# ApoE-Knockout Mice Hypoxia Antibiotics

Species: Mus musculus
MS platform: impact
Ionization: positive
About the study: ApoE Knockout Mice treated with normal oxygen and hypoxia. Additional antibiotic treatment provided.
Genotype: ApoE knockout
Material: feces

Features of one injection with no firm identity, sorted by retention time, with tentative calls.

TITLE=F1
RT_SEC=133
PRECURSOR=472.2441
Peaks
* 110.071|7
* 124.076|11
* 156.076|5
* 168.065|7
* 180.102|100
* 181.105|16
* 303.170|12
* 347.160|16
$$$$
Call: Small ions: 156.076 C6H10N3O2+, 124.076 C7H10NO+, 110.071 C5H8N3+. No formula scored well. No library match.

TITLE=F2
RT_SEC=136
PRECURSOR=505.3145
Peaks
* 105.072|40
* 109.066|30
* 109.102|28
* 119.085|43 <C9H11+>
* 121.102|35 <C9H13+>
* 131.085|53 <C10H11+>
* 133.101|67 <C10H13+>
* 135.117|35 <C10H15+>
* 145.102|53 <C11H13+>
* 147.116|46 <C11H15+>
* 149.097|39 <C10H13O+>
* 159.115|100
* 161.098|47
* 161.132|59 <C12H17+>
* 171.117|57 <C13H15+>
* 173.132|84 <C13H17+>
* 175.112|45 <C12H15O+>
* 175.148|41 <C13H19+>
* 183.116|32 <C14H15+>
* 185.132|78 <C14H17+>
* 187.148|81 <C14H19+>
* 197.131|64 <C15H17+>
* 199.147|79
* 201.126|47 <C14H17O+>
* 201.164|30 <C15H21+>
* 203.142|40 <C14H19O+>
* 213.161|35
* 215.141|66
* 219.140|31
* 243.139|34 <C16H19O2+>
* 261.147|39 <C16H21O3+>
* 301.180|30 <C19H25O3+>
* 385.270|28
* 405.283|32 <C21H41O7+>
* 469.287|34
* 487.307|30 <C29H43O6+ loss of H2O>
$$$$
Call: Best ion formula, uncertain: C29H45O7+. A better scan would help confirm this.

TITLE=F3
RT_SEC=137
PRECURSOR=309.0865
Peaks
* 180.080|9 <C13H10N+>
* 205.076|15 <C14H9N2+>
* 206.083|39 <C14H10N2+•>
* 207.091|21 <C14H11N2+>
* 233.070|4 <C15H9N2O+ loss of C2H4O3>
* 234.077|8
* 235.087|14 <C15H11N2O+ loss of C2H2O3>
* 263.081|100 <C16H11N2O2+ loss of CH2O2>
* 264.083|19
* 281.089|7
* 309.087|4 <precursor>
$$$$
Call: [M+H]+ of C17H12N2O4, probably Flazin, O=C(O)c1cc2c([nH]c3ccccc32)c(-c2ccc(CO)o2)n1. Class: Harmala alkaloids.
Chance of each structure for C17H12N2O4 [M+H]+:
Flazin, O=C(O)c1cc2c([nH]c3ccccc32)c(-c2ccc(CO)o2)n1: 80%
other: 20%

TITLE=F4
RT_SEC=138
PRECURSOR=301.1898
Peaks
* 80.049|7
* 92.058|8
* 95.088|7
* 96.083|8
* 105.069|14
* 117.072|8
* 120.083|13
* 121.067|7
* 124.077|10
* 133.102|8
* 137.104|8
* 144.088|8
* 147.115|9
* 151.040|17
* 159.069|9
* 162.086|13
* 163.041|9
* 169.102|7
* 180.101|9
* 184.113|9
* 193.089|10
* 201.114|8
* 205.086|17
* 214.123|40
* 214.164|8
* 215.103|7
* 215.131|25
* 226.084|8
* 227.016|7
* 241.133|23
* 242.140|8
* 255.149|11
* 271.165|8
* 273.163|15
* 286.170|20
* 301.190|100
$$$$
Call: Small ions: 169.102 C13H13+, 80.049 C5H6N+. Formula candidates: C18H25N2O2+ (42% of fragment height). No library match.

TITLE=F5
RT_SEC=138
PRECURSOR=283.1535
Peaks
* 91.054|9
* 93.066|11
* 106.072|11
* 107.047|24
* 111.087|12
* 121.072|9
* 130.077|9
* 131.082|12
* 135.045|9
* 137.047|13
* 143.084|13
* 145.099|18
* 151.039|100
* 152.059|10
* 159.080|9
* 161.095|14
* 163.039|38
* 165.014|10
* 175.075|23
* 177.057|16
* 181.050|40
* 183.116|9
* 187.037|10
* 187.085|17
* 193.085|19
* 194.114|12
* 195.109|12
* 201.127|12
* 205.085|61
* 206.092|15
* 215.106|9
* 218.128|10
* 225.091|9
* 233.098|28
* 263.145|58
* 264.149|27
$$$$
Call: C15H23O5+; most likely C15H22O5 as [M+H]+. No structure assigned. Some main peaks are unassigned, so the spectrum may be mixed.

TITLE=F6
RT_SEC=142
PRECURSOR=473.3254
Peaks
* 95.085|25 <C7H11+>
* 107.086|60 <C8H11+>
* 109.101|30 <C8H13+>
* 119.084|54 <C9H11+>
* 123.118|34
* 131.086|35 <C10H11+>
* 132.089|24
* 133.101|46 <C10H13+>
* 135.115|39
* 145.102|69
* 147.117|57 <C11H15+>
* 149.096|25 <C10H13O+>
* 149.133|53
* 157.100|48
* 159.117|73 <C12H15+>
* 161.133|45 <C12H17+>
* 169.102|33 <C13H13+>
* 171.118|43
* 173.132|61 <C13H17+>
* 175.148|38 <C13H19+>
* 177.127|30 <C12H17O+>
* 177.165|25
* 183.119|35
* 185.131|79
* 187.112|26 <C13H15O+>
* 187.148|100 <C14H19+>
* 189.164|29 <C14H21+>
* 191.143|29 <C13H19O+>
* 199.148|66 <C15H19+>
* 201.126|25
* 201.161|38
* 203.144|33
* 217.158|55 <C15H21O+>
* 231.138|30 <C15H19O2+>
* 411.282|25
* 471.281|25
$$$$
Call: C29H45O5+; most likely C29H44O5 as [M+H]+. No structure assigned.

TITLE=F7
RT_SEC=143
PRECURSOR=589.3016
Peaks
* 166.084|5
* 177.128|4 <C12H17O+>
* 180.104|7
* 299.138|50 <C17H19N2O3+>
* 300.140|5
* 301.153|12 <C17H21N2O3+>
* 302.158|4
* 333.185|11 <C23H25O2+>
* 343.164|39 <C19H23N2O4+>
* 344.170|11
* 346.189|19
* 347.194|4
* 348.204|27 <C19H28N2O4+•>
* 388.207|4
* 392.194|18
* 393.202|5 <C20H29N2O6+>
* 405.203|14
* 406.213|31 <C24H28N3O3+>
* 407.216|6
* 420.228|7 <C25H30N3O3+>
* 421.238|22
* 422.239|7
* 447.215|13 <C28H31O5+>
* 448.224|8
* 450.201|8 <C25H28N3O5+>
* 462.207|7 <C31H28NO3+>
* 463.209|11 <C28H31O6+>
* 464.216|100 <C26H30N3O5+>
* 465.142|4
* 465.222|80
* 466.232|100 <C26H32N3O5+>
* 467.183|5 <C30H27O5+>
* 467.235|16
* 468.242|4
* 589.300|27 <precursor>
$$$$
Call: C33H41N4O6+; most likely C33H40N4O6 as [M+H]+. No structure assigned.
Chance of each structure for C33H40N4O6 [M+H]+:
CC=C1C(=CC2=NC(=Cc3[nH]c(CC4NC(=O)C(CC)=C4C)c(C)c3CCC(=O)O)C(CCC(=O)O)=C2C)NC(=O)C1C (in silico): 13%
other: 87%

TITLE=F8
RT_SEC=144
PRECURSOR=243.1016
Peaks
* 77.037|7
* 78.041|5
* 79.053|7
* 95.047|11
* 95.086|5 <C7H11+>
* 103.053|28 <C8H7+>
* 105.069|83 <C8H9+>
* 107.049|64 <C7H7O+>
* 107.082|6
* 108.053|11
* 116.059|6
* 117.053|5
* 119.043|8
* 121.066|10 <C8H9O+>
* 122.069|5
* 123.044|76 <C7H7O2+>
* 124.046|8
* 124.093|5
* 131.050|11 <C9H7O+>
* 132.055|10
* 133.064|100 <C9H9O+>
* 134.070|18
* 139.069|6
* 143.064|6
* 149.059|6 <C9H9O2+ loss of C6H6O>
* 155.082|8
* 163.030|7
* 164.039|6
* 165.086|7
* 174.050|7
* 182.190|17
* 183.189|5
* 194.039|7
* 198.096|6
* 233.018|5
* 238.045|5
$$$$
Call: [M+H]+ of C15H14O3; best candidate, uncertain: Equol, Oc1ccc(C2COc3cc(O)ccc3C2)cc1.
Chance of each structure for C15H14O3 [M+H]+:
Equol, Oc1ccc(C2COc3cc(O)ccc3C2)cc1: 60%
3-(3-hydroxyphenyl)-3,4-dihydro-2H-1-benzopyran-7-ol, Oc1cccc(C2COc3cc(O)ccc3C2)c1: 4%
other: 36%
